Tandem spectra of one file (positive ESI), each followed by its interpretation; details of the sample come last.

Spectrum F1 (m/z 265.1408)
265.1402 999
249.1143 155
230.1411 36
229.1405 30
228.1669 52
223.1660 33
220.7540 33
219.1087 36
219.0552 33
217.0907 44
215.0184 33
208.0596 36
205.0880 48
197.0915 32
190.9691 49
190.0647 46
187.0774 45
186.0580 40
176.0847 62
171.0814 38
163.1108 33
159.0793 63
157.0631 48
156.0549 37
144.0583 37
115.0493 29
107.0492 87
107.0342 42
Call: Tentative composition C13H22NaO4+. This scan alone may not settle the call. It comes off at 181 s.

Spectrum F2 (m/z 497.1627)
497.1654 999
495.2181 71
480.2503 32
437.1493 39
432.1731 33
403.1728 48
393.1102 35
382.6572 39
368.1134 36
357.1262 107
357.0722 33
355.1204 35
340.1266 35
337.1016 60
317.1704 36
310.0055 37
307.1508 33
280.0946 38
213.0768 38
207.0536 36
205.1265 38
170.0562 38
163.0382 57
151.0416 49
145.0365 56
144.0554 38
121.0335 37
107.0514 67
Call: Tentative composition C23H29O12+. This scan alone may not settle the call. It comes off at 180 s.

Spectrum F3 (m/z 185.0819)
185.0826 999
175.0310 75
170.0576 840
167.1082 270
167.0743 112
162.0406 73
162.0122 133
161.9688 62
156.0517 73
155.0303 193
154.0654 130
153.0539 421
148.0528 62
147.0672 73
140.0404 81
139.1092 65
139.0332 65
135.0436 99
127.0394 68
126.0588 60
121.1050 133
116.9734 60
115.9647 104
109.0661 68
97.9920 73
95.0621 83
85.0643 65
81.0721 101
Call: By mass alone: 127.0394 C6H7O3+. It comes off at 149 s.

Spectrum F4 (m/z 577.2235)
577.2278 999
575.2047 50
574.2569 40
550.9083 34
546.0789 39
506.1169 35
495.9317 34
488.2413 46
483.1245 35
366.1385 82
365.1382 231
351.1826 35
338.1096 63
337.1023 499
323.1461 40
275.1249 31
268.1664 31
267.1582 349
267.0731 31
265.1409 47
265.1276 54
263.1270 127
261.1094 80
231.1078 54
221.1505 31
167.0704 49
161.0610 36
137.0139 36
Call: Tentative composition C27H38NaO12+. This scan alone may not settle the call. (p = 0.82). It comes off at 174 s.
Fragment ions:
  167.0704: C9H11O3+
  221.1505: C12H22NaO2+
  261.1094: C13H18NaO4+
  263.1270: C15H19O4+
  265.1276: C11H21O7+
  265.1409: C13H22NaO4+
  267.1582: C15H23O4+
  275.1249: C14H20NaO4+
  323.1461: C15H24NaO6+
  337.1023: C18H18NaO5+
  577.2278: C27H38NaO12+ (precursor)

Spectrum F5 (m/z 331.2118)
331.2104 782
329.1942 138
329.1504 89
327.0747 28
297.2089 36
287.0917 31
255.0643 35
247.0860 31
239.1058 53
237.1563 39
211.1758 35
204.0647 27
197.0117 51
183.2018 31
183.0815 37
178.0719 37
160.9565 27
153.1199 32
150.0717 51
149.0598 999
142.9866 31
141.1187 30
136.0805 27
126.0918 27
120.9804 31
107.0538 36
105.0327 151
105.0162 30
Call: Formula candidates: C17H31O6+ (score 0.25, explains 34%). It comes off at 192 s.

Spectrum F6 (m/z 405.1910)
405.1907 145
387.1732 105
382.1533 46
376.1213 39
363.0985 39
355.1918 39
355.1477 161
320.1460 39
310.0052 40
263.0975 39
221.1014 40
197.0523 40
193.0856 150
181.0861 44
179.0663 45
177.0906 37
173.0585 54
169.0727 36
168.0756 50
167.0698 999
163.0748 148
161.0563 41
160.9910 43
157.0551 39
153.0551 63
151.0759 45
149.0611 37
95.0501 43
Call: Ion C22H29O7+, likely [M+H]+ of C22H28O7; structure open. (p = 0.83). It comes off at 173 s.
Possible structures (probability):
  COc1cc(CCC(=O)CC(O)CCc2cc(OC)c(O)c(OC)c2)ccc1O as [M+H]+, p=0.14
  5,5'-Dimethoxysecoisolariciresinol, COc1cc(CC(CO)C(CO)Cc2cc(OC)c(O)c(OC)c2)cc(OC)c1O as [M+H-H2O]+, p=0.06
  something else, p=0.80
Fragment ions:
  151.0759: C9H11O2+
  153.0551: C8H9O3+
  163.0748: C10H11O2+
  167.0698: C9H11O3+
  173.0585: C11H9O2+
  181.0861: C10H13O3+
  193.0856: C11H13O3+
  221.1014: C9H17O6+
  405.1907: C22H29O7+ (precursor)

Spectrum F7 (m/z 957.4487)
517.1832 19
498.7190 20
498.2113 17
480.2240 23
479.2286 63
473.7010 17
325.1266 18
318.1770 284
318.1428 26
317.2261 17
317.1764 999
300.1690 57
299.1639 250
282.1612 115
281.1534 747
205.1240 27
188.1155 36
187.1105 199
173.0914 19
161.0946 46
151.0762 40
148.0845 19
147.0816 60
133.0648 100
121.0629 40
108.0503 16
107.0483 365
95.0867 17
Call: The ion is C50H69O18+. (p = 0.94). It comes off at 181 s.
Possible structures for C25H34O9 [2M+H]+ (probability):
  OCC1OC(OC(CCc2ccc(O)cc2)CC(O)CCc2ccc(O)cc2)C(O)C(O)C1O, p=0.30
  something else, p=0.70
Fragment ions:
  107.0483: C7H7O+
  133.0648: C9H9O+
  187.1105: C13H15O+
  281.1534: C19H21O2+
  282.1612: C19H22O2+•
  299.1639: C19H23O3+
  479.2286: C25H35O9+

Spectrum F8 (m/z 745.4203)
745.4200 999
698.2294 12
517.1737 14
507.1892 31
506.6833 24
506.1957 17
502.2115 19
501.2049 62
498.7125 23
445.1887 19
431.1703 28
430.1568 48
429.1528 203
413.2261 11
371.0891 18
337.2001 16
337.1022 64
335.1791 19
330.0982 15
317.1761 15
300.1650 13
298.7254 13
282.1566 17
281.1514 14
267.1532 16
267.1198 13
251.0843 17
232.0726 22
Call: Tentative composition C32H66NaO17+. This ion alone may not settle the call. It comes off at 180 s.

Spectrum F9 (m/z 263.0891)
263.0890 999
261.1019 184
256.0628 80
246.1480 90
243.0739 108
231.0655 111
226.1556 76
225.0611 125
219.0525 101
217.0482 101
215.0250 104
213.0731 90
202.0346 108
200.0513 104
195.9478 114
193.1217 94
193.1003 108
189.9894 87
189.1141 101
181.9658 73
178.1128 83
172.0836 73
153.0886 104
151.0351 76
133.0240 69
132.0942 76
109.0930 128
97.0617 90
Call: Tentative composition C12H16NaO5+. This scan alone may not settle the call. It comes off at 196 s.

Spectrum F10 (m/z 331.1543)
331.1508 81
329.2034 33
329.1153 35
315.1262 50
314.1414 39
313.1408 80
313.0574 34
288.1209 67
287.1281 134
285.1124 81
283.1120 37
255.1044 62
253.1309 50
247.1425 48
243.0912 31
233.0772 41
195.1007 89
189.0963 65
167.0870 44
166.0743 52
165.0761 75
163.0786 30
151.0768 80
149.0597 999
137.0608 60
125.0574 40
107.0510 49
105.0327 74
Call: Ion C19H23O5+, likely [M+H]+ of C19H22O5; structure open. (p = 0.84). It comes off at 195 s.
Fragment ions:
  105.0327: C7H5O+
  149.0597: C9H9O2+
  165.0761: C6H13O5+
  195.1007: C11H15O3+
  285.1124: C17H17O4+ (C2H6O lost)
  287.1281: C17H19O4+ (C2H4O lost)
  331.1508: C19H23O5+ (precursor)

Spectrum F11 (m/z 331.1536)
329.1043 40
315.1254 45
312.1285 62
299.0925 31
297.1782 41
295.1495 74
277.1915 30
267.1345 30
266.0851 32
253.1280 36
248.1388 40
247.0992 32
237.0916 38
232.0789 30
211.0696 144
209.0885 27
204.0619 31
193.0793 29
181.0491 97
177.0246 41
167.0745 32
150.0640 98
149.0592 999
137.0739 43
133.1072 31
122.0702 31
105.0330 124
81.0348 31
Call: Ion C19H23O5+, likely [M+H]+ of C19H22O5; structure open. (p = 0.81). It comes off at 156 s.
Fragment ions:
  105.0330: C7H5O+
  149.0592: C9H9O2+
  181.0491: C9H9O4+

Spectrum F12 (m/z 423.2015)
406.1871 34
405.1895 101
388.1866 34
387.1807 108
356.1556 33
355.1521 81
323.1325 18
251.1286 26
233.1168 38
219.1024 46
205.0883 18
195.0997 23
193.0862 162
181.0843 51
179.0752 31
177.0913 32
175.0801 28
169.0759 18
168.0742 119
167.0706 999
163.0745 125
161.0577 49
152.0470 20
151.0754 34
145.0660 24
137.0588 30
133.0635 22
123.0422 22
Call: [M+H]+ of C22H30O8; best candidate, uncertain: 5,5'-Dimethoxysecoisolariciresinol, COc1cc(CC(CO)C(CO)Cc2cc(OC)c(O)c(OC)c2)cc(OC)c1O. Likely class: Dibenzylbutane lignans. (p = 0.57). It comes off at 173 s.
Possible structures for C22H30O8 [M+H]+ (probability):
  5,5'-Dimethoxysecoisolariciresinol, COc1cc(CC(CO)C(CO)Cc2cc(OC)c(O)c(OC)c2)cc(OC)c1O, p=0.57
  something else, p=0.43
Fragment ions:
  163.0745: C10H11O2+
  167.0706: C9H11O3+
  193.0862: C11H13O3+
  219.1024: C13H15O3+
  355.1521: C21H23O5+ (CH8O3 lost)
  387.1807: C22H27O6+ (2 H2O lost)
  405.1895: C22H29O7+ (H2O lost)

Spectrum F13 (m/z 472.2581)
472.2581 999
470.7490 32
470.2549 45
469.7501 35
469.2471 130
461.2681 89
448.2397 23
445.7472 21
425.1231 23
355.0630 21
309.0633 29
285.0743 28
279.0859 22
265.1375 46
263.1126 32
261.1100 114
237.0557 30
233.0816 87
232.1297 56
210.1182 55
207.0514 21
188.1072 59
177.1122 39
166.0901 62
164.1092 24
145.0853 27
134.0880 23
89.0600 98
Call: By mass alone: 89.0600 C4H9O2+. Often a marker: 89.0600 (polyethylene glycol unit); isomers are possible. It comes off at 193 s.

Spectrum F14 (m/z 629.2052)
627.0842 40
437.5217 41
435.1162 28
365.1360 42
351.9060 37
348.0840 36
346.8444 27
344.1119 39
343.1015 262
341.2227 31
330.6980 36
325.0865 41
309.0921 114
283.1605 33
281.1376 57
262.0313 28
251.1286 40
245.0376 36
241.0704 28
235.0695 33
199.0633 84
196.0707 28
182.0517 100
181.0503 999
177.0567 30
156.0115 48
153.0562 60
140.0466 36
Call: Ion C28H37O16+, likely [M+H]+ of C28H36O16; structure open. (p = 0.80). It comes off at 157 s.
Fragment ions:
  181.0503: C9H9O4+
  251.1286: C14H19O4+
  281.1376: C15H21O5+
  309.0921: C22H13O2+
  325.0865: C22H13O3+
  343.1015: C15H19O9+

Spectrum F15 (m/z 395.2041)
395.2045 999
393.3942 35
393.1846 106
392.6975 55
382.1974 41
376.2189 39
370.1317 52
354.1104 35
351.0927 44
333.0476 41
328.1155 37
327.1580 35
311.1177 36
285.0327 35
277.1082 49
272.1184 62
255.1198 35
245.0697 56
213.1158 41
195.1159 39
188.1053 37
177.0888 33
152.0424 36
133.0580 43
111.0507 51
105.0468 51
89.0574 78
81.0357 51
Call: The ion is C19H32NaO7+. This ion alone may not settle the call. It comes off at 180 s.

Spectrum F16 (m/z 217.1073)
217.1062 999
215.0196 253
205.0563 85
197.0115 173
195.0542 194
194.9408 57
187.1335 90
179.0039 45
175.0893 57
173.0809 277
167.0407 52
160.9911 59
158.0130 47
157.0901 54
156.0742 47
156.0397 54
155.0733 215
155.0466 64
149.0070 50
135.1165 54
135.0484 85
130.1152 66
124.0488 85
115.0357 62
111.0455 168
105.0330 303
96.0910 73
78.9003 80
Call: Tentative composition C9H14N4NaO+. This scan alone may not settle the call. It comes off at 154 s.

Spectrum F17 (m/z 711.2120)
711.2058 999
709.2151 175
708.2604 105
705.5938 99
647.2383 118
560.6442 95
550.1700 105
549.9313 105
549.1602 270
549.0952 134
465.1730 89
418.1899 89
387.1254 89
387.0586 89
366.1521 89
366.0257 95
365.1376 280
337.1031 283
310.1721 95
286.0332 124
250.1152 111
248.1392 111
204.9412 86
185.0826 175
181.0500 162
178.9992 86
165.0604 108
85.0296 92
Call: Tentative composition C30H40NaO18+. This scan alone may not settle the call. (p = 0.87). It comes off at 159 s.
Fragment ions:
  181.0500: C9H9O4+
  286.0332: C11H10O9+•
  310.1721: C24H22+•
  337.1031: C18H18NaO5+
  365.1376: C22H21O5+
  387.1254: C15H24NaO10+
  711.2058: C30H40NaO18+ (precursor)

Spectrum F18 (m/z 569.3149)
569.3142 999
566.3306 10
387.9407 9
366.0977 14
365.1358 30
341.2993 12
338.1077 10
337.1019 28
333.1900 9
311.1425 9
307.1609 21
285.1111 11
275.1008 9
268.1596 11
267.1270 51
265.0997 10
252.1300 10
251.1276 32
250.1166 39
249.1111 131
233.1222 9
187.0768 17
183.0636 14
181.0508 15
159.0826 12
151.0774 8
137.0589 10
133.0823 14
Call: The ion is C24H50NaO13+. This ion alone may not settle the call. It comes off at 165 s.

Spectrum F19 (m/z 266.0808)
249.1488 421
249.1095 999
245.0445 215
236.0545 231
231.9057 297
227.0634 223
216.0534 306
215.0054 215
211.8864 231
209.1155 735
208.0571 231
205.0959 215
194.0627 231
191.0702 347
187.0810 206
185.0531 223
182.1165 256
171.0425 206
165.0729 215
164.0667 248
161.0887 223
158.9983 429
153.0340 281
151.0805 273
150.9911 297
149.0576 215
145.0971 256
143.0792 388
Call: By mass alone: 145.0971 C6H13N2O2+. It comes off at 156 s.

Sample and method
Sample origin: Homo sapiens
Mass spectrometer: maXis
Material: feces
Study: Danone fermentation study
